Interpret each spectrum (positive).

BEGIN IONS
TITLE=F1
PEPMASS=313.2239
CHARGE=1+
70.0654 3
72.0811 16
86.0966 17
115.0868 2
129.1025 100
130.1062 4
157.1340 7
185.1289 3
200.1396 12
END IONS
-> Ranked ion formulas (unconfirmed): C15H29N4O3+, score 0.71. The first would be C15H28N4O3 as [M+H]+. Assuming C15H29N4O3+: fragments: 129.1025 C6H13N2O+, 86.0966 C5H12N+, 72.0811 C4H10N+. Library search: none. Retention 1.8 min.

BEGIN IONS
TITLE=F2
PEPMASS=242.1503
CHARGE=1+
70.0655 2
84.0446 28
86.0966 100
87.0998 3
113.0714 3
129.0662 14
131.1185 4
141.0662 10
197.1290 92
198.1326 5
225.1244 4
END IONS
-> Neutral losses: CH3NO to 197.1290. [M+H]+ of C11H19N3O3; a weak lead is CC(C)CC1NC(=O)C(CCC(N)=O)NC1=O or something close to it. Class: Carboxylic acids and derivatives. Retention 1.9 min.
Structure candidates for C11H19N3O3 [M+H]+, most likely first: CC(C)CC1NC(=O)C(CCC(N)=O)NC1=O, p=51%; CC(C)CC(NC(=O)C1CCC(=O)N1)C(N)=O, p=14%; something else, p=35%

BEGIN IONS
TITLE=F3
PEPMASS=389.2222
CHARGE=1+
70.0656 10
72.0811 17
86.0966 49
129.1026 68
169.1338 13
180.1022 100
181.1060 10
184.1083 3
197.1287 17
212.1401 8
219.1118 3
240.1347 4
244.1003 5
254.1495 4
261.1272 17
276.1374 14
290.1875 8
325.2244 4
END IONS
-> Ranked ion formulas (unconfirmed): C25H29N2O2+, score 0.72; C17H33N4O4S+, score 0.12. The first would be C25H28N2O2 as [M+H]+. Assuming C25H29N2O2+: assigned ions: 197.1287 C10H17N2O2+, 180.1022 C10H14NO2+, 129.1026 C6H13N2O+, 86.0966 C5H12N+. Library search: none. Retention 2.0 min.

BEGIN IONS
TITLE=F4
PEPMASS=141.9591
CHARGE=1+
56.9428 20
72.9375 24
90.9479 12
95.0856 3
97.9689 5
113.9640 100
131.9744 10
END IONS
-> Reads as inorganic or metal-containing ion. Retention 2.0 min.

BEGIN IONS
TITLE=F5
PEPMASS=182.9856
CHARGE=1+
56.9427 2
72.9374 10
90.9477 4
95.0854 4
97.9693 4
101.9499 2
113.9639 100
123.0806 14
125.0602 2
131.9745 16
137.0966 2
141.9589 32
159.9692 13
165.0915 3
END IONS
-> Reads as inorganic or metal-containing ion. Retention 2.1 min.

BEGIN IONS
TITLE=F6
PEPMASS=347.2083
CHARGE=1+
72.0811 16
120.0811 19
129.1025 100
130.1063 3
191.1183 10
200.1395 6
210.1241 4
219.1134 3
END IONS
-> Fragments with one fitting formula: 129.1025 C6H13N2O+, 120.0811 C8H10N+, 72.0811 C4H10N+. Ranked ion formulas (unconfirmed): C18H27N4O3+, score 0.56. The first would be C18H26N4O3 as [M+H]+. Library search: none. Retention 2.3 min.

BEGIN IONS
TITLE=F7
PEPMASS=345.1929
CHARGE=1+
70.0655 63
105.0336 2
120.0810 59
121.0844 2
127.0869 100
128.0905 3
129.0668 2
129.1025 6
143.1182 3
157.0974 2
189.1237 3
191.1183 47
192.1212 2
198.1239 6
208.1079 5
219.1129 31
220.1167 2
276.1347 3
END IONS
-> Ion formula probably C18H25N4O3+. This ion alone may not settle the call. Retention 2.3 min.

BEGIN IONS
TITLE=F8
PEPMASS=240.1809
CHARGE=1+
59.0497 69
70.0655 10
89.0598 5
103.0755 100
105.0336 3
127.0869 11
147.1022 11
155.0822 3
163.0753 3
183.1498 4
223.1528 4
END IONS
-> [M+NH4]+ of C10H22O5, probably Tetraglyme, COCCOCCOCCOCCOC. Retention 2.4 min.
Structure candidates for C10H22O5 [M+NH4]+, most likely first: Tetraglyme, COCCOCCOCCOCCOC, p=83%; something else, p=17%

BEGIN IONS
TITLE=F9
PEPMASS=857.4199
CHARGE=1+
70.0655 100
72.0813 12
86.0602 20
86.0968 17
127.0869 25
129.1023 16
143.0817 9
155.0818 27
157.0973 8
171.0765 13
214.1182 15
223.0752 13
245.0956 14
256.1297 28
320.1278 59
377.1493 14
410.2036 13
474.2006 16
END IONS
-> Fragments with one fitting formula: 155.0818 C7H11N2O2+, 127.0869 C6H11N2O+, 70.0655 C4H8N+. No formula scored well. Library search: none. Retention 2.4 min.

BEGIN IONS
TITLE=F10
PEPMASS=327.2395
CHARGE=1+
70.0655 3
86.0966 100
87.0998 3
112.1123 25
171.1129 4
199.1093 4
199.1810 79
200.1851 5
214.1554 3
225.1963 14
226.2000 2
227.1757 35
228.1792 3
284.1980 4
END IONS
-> Ion formula probably C16H31N4O3+. Retention 2.4 min.

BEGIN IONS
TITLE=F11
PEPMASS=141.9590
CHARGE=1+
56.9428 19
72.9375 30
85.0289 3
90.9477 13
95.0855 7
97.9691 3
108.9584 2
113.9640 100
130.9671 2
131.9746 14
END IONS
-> Reads as inorganic or metal-containing ion. Retention 2.5 min.

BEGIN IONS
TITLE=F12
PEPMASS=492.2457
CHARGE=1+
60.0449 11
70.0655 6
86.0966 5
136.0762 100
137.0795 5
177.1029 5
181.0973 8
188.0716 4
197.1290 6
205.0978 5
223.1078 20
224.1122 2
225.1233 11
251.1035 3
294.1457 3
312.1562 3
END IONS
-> Fragment formulas: 223.1078 C11H15N2O3+, 136.0762 C8H10NO+. C23H34N5O7+; most likely C23H33N5O7 as [M+H]+. No structure assigned. Retention 2.5 min.
Structure candidates for C23H33N5O7 [M+H]+, most likely first: CC(C)CC(NC(=O)C1CCC(=O)N1)C(=O)NC(CO)C(=O)NC(Cc1ccc(O)cc1)C(N)=O (in silico), p=14%; something else, p=86%

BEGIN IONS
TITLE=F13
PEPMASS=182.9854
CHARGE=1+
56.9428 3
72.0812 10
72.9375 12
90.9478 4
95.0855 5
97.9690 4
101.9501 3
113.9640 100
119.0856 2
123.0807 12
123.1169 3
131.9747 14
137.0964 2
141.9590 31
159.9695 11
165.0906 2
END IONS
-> Reads as inorganic or metal-containing ion. Retention 3.2 min.

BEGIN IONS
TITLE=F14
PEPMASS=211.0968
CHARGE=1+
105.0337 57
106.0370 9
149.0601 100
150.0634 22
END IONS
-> [M+H]+ of C11H14O4, probably 2-(2-Hydroxyethoxy)ethyl benzoate, O=C(OCCOCCO)c1ccccc1. Retention 3.2 min.
Structure candidates for C11H14O4 [M+H]+, most likely first: 2-(2-Hydroxyethoxy)ethyl benzoate, O=C(OCCOCCO)c1ccccc1, p=76%; something else, p=24%

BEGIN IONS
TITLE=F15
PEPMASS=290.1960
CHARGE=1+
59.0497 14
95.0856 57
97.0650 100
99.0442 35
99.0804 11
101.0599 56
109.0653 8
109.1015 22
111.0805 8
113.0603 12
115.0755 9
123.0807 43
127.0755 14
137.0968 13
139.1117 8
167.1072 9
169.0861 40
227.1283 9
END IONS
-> C14H28NO5+; most likely C14H24O5 as [M+NH4]+. No structure assigned. Retention 3.2 min.

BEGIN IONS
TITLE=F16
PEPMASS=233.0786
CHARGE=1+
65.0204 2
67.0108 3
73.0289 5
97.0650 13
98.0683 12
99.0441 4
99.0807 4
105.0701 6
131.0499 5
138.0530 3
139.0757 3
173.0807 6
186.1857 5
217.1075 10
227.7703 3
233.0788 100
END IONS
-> [M+Na]+ of C11H14O4; best candidate, uncertain: 2-(2-Hydroxyethoxy)ethyl benzoate, O=C(OCCOCCO)c1ccccc1. This ion alone may not settle the call. Retention 3.2 min.

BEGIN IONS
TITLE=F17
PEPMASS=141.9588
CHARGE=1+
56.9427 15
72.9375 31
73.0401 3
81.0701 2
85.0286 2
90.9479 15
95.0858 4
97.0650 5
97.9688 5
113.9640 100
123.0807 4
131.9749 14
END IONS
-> Likely iron adduct ion: FeC3H4NO2+. Retention 3.3 min.

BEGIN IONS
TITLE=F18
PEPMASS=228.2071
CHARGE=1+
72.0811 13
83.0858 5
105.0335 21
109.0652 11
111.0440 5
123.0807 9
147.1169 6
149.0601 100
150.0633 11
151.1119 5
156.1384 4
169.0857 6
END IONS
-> Ion formula probably C12H26N3O+. A better scan would help confirm this. Some main peaks are unassigned, so the spectrum may be mixed. Retention 3.3 min.

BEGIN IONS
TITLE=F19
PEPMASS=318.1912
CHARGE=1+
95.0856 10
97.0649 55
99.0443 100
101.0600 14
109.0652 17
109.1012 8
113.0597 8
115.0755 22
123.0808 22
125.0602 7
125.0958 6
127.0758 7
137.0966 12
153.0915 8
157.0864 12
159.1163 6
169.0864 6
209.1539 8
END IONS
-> C15H28NO6+; most likely C15H24O6 as [M+NH4]+. No structure assigned. Retention 3.3 min.
Structure candidates for C15H24O6 [M+NH4]+, most likely first: CC=COC1C(C2COC(C)(C)O2)OC2OC(C)(C)OC21, p=11%; something else, p=89%

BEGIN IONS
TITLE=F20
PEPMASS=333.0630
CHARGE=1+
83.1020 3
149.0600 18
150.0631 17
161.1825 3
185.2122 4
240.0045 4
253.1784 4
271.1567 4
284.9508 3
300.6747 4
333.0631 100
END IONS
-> [M+Na]+ of C12H14N4O4S, probably Sulfadimethoxine, COc1cc(NS(=O)(=O)c2ccc(N)cc2)nc(OC)n1. This ion alone may not settle the call. Retention 3.4 min.

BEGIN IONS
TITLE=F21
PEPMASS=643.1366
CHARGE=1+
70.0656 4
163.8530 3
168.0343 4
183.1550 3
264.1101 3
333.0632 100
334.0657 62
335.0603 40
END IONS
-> Ion formula probably C24H28N8NaO8S2+. Retention 3.4 min.

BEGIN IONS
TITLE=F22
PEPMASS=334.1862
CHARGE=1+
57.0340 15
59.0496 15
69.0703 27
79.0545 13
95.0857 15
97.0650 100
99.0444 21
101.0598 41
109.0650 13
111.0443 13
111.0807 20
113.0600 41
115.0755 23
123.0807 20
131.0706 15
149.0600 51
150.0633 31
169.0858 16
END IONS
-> C15H28NO7+; most likely C15H24O7 as [M+NH4]+. No structure assigned. Retention 3.7 min.
Structure candidates for C15H24O7 [M+NH4]+, most likely first: CC1(C)OCC(C2OC(C)(C)OC2C2OC(C)(C)OC2=O)O1, p=11%; something else, p=89%

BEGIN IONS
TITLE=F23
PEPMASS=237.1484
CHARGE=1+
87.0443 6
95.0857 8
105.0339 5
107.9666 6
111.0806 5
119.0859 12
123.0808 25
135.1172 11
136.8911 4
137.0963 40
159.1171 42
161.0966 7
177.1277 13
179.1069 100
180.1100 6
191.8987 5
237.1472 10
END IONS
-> Neutral losses: C2H4O2 to 177.1277. C14H21O3+; most likely C14H20O3 as [M+H]+. No structure assigned. Retention 3.8 min.
Structure candidates for C14H20O3 [M+H]+, most likely first: CC(=O)C=C(C)C12OOC(C=C1C)CC2(C)C, p=47%; CC(=O)C=C(C)C12OC1(C)C1OC1CC2(C)C, p=12%; 4-[5-(4-oxopentan-2-yl)furan-2-yl]pentan-2-one, CC(=O)CC(C)c1ccc(C(C)CC(C)=O)o1, p=10%; something else, p=31%

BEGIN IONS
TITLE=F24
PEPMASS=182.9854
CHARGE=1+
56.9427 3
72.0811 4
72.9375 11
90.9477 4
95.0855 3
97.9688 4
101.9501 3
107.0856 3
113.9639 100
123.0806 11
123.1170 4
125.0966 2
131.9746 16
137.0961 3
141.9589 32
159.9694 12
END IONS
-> Reads as inorganic or metal-containing ion. Retention 3.8 min.

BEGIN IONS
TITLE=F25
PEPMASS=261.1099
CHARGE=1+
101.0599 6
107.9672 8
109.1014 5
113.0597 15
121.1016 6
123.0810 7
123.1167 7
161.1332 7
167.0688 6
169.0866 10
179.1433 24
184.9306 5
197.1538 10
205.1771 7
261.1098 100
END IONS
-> C13H18NaO4+; most likely C13H18O4 as [M+Na]+. No structure assigned. A better scan would help confirm this. Retention 3.9 min.

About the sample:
Source: Homo sapiens
MS platform: Q Exactive
Method: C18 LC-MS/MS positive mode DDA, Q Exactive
Material: tooth crown (enamel and dentin)
Treatment: no bleaching (control)
Study: phase 3 300 human teeth samples
